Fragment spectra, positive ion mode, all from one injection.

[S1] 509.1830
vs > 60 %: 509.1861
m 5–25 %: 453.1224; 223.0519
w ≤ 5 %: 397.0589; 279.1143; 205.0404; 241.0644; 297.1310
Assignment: Reads as metal adduct ion. Estimated probability 0.66. Observed at 4.7 min.

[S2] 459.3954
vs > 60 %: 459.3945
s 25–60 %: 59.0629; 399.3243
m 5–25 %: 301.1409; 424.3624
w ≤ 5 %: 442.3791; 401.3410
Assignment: Ion formula probably C29H51N2O2+. Another ion of the same compound would help confirm this. Observed at 4.2 min.

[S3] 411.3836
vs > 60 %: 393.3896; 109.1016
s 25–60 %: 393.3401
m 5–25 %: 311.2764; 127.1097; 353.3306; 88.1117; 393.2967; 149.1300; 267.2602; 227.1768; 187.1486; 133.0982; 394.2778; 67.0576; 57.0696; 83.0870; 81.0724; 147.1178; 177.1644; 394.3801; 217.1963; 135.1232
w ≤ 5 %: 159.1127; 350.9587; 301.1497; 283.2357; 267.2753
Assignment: Ion formula probably C26H51O3+. A better scan would help confirm this. Observed at 4.6 min.

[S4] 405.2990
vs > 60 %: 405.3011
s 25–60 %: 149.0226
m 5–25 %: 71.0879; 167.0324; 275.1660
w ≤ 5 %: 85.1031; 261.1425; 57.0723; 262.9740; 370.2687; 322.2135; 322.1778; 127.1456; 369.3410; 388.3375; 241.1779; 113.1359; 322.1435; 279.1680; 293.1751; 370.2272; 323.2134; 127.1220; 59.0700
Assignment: Ion formula probably C25H41O4+. A better scan would help confirm this. Estimated probability 0.73. Observed at 4.3 min.

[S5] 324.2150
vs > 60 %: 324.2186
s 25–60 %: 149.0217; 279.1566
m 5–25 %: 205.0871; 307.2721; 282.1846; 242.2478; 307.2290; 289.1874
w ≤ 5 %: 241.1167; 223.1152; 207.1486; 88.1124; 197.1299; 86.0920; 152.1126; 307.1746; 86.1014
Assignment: Mass differences fit C2H7N to 279.1566. Composition C18H30NO4+; not identified further. A better scan would help confirm this. Observed at 4.5 min.

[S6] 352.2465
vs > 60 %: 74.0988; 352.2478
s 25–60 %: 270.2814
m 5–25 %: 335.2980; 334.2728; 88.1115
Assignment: Composition C20H34NO4+; not identified further. A better scan would help confirm this. Observed at 4.5 min.

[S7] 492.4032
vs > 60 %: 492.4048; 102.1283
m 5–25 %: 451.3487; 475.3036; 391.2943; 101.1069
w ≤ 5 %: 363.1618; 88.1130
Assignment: Ion formula probably C30H54NO4+. A better scan would help confirm this. Estimated probability 0.80. Observed at 4.4 min.

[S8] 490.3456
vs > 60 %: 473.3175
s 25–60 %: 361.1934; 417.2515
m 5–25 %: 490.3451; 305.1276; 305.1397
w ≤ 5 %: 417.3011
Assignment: Mass differences fit NH3 to 473.3175. Ion formula probably C29H49NO3P+. Estimated probability 0.64. Observed at 4.6 min.
Chance of each structure for C29H45O3P [M+NH4]+: bis(2,4-ditert-butylphenyl) methyl phosphite, COP(Oc1ccc(C(C)(C)C)cc1C(C)(C)C)Oc1ccc(C(C)(C)C)cc1C(C)(C)C 30% | CC(C)(C)c1ccc(OP(C)(=O)Oc2ccc(C(C)(C)C)cc2C(C)(C)C)c(C(C)(C)C)c1 11% | other 59%

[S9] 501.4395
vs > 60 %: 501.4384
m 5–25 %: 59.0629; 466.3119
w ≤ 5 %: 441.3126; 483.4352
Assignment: Composition C32H57N2O2+; not identified further. Another ion of the same compound would help confirm this. Observed at 4.7 min.

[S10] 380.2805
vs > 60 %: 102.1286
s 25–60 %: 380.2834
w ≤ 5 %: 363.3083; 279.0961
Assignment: By mass alone: 102.1286 C6H16N+. Candidate ion formulas, none certain: C22H38NO4+ 0.16; C19H42NO4S+ 0.13. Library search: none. Observed at 4.5 min.

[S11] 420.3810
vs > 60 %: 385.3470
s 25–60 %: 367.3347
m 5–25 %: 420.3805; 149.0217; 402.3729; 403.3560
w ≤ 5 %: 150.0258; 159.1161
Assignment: Fragments: 403.3560 C27H47O2+, 402.3729 C27H48NO+, 385.3470 C27H45O+, 367.3347 C27H43+, 159.1161 C12H15+. Tentatively CC(C)CCCC(C)C1CCC2C3CC4OC45CC(O)CCC5(C)C3CCC12C or a related isomer (C27H46O2, [M+NH4]+). Estimated probability 0.62. Observed at 4.4 min.
Chance of each structure for C27H46O2 [M+NH4]+: 7alpha-Hydroxycholesterol, CC(C)CCCC(C)C1CCC2C3C(O)C=C4CC(O)CCC4(C)C3CCC12C 30% | CC(C)CCCC(C)C1CCC2C3CC4OC45CC(O)CCC5(C)C3CCC12C 16% | 5Alpha-Cholestan-3Beta-Ol-6-One, CC(C)CCCC(C)C1CCC2C3CC(=O)C4CC(O)CCC4(C)C3CCC12C 15% | 4beta-hydroxy-cholesterol (LMST01010014), CC(C)CCCC(C)C1CCC2C3CC=C4C(O)C(O)CCC4(C)C3CCC12C 8% | astropectenol D, CC(C)CCCC(C)C1CCC2C3=CCC4CC(O)CCC4(C)C3(O)CCC21C 3% | other 28%

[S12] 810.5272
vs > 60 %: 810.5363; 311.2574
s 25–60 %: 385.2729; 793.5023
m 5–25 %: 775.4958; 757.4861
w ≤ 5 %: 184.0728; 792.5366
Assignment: Mass differences fit NH3 to 793.5023. No confident formula. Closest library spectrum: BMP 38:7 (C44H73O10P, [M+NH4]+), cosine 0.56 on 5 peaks; too weak to name it. Observed at 4.6 min.

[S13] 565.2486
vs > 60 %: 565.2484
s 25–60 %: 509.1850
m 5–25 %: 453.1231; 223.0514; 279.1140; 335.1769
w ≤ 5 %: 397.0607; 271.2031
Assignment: Mass differences fit C4H8 to 509.1850. Assigned ions: 509.1850 C25H35O7P2+, 453.1231 C21H27O7P2+, 397.0607 C17H19O7P2+, 279.1140 C15H20O3P+, 223.0514 C11H12O3P+. Ion formula probably C29H43O7P2+. Estimated probability 0.58. Observed at 4.7 min.

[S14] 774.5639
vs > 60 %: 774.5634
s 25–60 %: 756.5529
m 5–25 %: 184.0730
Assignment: Mass differences fit H2O to 756.5529. Tentatively the lipid PC 34:2;O (C42H80NO9P, [M+H]+). A better scan would help confirm this. Estimated probability 0.56. Observed at 4.7 min.

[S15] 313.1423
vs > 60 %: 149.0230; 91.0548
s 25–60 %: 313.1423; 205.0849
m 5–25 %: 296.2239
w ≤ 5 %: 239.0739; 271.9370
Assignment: Tentatively Benzyl butyl phthalate, CCCCOC(=O)c1ccccc1C(=O)OCc1ccccc1 or a related isomer (C19H20O4, [M+H]+). The call may need more than this one scan. Estimated probability 0.55. Observed at 4.5 min.
Chance of each structure for C19H20O4 [M+H]+: Benzyl butyl phthalate, CCCCOC(=O)c1ccccc1C(=O)OCc1ccccc1 55% | other 45%

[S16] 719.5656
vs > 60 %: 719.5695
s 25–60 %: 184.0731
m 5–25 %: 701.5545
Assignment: Mass differences fit H2O to 701.5545. C39H80N2O7P+; most likely C39H79N2O7P as [M+H]+. No structure assigned. Estimated probability 0.87. Observed at 4.7 min.

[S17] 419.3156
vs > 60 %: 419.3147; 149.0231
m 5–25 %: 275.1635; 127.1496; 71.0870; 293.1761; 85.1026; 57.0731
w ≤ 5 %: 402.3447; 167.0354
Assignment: Ion formula probably C26H43O4+. The call may need more than this one scan. Estimated probability 0.64. Observed at 4.5 min.

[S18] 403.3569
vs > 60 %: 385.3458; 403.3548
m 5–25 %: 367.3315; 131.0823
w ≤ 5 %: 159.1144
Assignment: Mass differences fit H2O to 385.3458. C27H47O2+; most likely C27H46O2 as [M+H]+. No structure assigned. A better scan would help confirm this. Estimated probability 0.81. Observed at 4.6 min.
Chance of each structure for C27H46O2 [M+H]+: CC(C)CCCC(C)C1CCC2C3CC4OC45CC(O)CCC5(C)C3CCC12C 30% | 4beta-hydroxy-cholesterol (LMST01010014), CC(C)CCCC(C)C1CCC2C3CC=C4C(O)C(O)CCC4(C)C3CCC12C 9% | 5Alpha-Cholestan-3Beta-Ol-6-One, CC(C)CCCC(C)C1CCC2C3CC(=O)C4CC(O)CCC4(C)C3CCC12C 9% | astropectenol D, CC(C)CCCC(C)C1CCC2C3=CCC4CC(O)CCC4(C)C3(O)CCC21C 8% | 20S-Hydroxycholesterol, CC(C)CCCC(C)(O)C1CCC2C3CC=C4CC(O)CCC4(C)C3CCC21C 4% | other 40%

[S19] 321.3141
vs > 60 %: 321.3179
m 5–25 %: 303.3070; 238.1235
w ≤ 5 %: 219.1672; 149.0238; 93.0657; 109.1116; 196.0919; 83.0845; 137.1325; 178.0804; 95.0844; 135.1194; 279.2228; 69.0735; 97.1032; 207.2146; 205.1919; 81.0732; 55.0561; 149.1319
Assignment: By mass alone: 137.1325 C10H17+, 83.0845 C6H11+. No confident formula. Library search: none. Observed at 4.5 min.

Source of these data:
Sample origin: Homo sapiens
Sample metadata: genotype: scrambled control; time: 24 hours; strain: HuH-7_Lok; method: positive mode QTOF; medium: delipidated serum DMEM; treatment: BSA-oleic acid; material: cells; dose: 200 uM
Dataset: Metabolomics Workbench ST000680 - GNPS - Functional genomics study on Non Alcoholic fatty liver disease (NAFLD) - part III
